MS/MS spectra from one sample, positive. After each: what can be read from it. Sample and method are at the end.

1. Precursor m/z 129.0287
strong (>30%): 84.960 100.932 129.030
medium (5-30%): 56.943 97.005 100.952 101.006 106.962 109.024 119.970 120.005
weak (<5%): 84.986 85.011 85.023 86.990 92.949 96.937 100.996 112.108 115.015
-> Reads as inorganic or metal-containing ion. (p = 0.80). Retention time: 1229 s.

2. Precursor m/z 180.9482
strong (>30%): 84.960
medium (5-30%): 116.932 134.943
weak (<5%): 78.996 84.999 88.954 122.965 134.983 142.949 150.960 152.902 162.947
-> Reads as inorganic or metal-containing ion. (p = 0.80). Retention time: 1231 s.

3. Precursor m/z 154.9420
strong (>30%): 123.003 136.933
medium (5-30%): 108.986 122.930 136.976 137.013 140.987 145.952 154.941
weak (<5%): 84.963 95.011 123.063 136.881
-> Reads as inorganic or metal-containing ion. A better scan would help confirm this. (p = 0.77). Retention time: 1232 s.

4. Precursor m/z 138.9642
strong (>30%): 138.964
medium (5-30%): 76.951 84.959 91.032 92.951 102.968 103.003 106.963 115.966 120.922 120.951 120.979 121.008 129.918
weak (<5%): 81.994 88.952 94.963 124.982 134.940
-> Reads as inorganic or metal-containing ion. (p = 0.80). Retention time: 1233 s.

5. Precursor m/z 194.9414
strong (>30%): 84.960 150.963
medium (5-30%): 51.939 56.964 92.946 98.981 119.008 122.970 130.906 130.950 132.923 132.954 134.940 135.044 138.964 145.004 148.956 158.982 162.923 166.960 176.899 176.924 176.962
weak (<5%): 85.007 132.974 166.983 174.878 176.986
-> Reads as inorganic or metal-containing ion. A better scan would help confirm this. (p = 0.76). Retention time: 1236 s.

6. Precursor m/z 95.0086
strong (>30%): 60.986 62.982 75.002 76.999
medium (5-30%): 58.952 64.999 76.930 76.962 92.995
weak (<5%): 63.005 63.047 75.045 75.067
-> Precursor loses HF to 75.002, CH4O to 62.982. No formula scored well. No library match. Retention time: 1236 s.

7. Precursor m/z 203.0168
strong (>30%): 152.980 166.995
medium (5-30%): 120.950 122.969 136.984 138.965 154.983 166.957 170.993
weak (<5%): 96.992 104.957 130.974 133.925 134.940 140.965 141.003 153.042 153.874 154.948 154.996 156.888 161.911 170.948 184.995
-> Reads as inorganic or metal-containing ion. (p = 0.80). Retention time: 1237 s.

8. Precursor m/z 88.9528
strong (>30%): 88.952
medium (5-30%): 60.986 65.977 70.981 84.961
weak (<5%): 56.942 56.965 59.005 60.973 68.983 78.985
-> Reads as inorganic or metal-containing ion. (p = 0.80). Retention time: 1238 s.

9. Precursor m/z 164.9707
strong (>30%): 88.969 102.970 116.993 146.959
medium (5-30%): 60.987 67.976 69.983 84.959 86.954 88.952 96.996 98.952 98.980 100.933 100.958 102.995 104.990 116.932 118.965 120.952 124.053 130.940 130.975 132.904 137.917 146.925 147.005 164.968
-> Best ion formula, uncertain: C3H2ClN2O4+. (p = 0.55). Retention time: 1238 s.
Peak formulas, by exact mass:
146.959 = C3ClN2O3+
118.965 = C2ClN2O2+
116.993 = C2HN2O4+
102.970 = C2ClN2O+

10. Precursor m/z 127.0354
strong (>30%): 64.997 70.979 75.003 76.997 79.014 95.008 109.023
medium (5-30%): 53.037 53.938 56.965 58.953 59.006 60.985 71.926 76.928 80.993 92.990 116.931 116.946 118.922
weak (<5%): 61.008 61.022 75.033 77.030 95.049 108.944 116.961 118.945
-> Reads as magnesium adduct ion (MgC3H7N2O2+). (p = 0.71). Retention time: 1238 s.

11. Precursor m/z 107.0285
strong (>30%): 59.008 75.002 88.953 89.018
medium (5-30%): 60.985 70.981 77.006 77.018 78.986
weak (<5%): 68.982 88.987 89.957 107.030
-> Precursor loses H2O to 89.018, CH2O to 77.018, CH4O to 75.002. No formula scored well. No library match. Retention time: 1241 s.

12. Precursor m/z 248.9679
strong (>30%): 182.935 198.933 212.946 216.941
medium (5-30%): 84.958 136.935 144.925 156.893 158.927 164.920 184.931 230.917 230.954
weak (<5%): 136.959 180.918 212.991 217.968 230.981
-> Reads as inorganic or metal-containing ion. (p = 0.80). Retention time: 1241 s.

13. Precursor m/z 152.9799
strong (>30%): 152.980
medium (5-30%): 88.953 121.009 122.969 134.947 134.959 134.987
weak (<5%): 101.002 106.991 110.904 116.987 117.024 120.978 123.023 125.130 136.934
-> Reads as inorganic or metal-containing ion. A better scan would help confirm this. (p = 0.78). Retention time: 1242 s.

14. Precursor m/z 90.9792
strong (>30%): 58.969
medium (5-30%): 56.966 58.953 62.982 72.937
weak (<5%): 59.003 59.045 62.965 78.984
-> Reads as inorganic or metal-containing ion. (p = 0.80). Retention time: 1243 s.

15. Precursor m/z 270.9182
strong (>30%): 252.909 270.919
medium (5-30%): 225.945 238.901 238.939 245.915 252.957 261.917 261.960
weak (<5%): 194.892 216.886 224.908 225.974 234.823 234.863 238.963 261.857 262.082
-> Reads as inorganic or metal-containing ion. A better scan would help confirm this. (p = 0.78). Retention time: 1245 s.

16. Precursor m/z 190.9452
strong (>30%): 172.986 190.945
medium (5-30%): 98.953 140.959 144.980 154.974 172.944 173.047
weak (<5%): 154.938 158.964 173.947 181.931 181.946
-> Reads as inorganic or metal-containing ion. (p = 0.80). Retention time: 1246 s.

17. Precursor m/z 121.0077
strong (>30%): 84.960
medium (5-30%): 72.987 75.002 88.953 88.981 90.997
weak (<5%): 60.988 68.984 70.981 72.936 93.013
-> Reads as inorganic or metal-containing ion. (p = 0.80). Retention time: 1248 s.

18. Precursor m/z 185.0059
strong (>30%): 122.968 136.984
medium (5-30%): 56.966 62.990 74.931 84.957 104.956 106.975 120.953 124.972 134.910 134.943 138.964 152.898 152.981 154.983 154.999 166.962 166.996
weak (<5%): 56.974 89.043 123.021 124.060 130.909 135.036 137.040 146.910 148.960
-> Reads as inorganic or metal-containing ion. (p = 0.80). Retention time: 1248 s.

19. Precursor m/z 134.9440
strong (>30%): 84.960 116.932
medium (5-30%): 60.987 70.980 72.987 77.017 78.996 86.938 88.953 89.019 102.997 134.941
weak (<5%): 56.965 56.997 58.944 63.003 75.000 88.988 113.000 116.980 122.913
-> Reads as inorganic or metal-containing ion. (p = 0.80). Retention time: 1249 s.

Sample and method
Sample origin: Mus musculus
MS platform: 6545 Q-TOF LC/MS
Material: bronchoalveolar lavage fluid
Extract: chloroform-methanol-water (1:3:1)
Treatment: ARDS, LPS
Latitude and longitude as deposited: 40.00 N, 83.02 W
Health: ARDS
Study: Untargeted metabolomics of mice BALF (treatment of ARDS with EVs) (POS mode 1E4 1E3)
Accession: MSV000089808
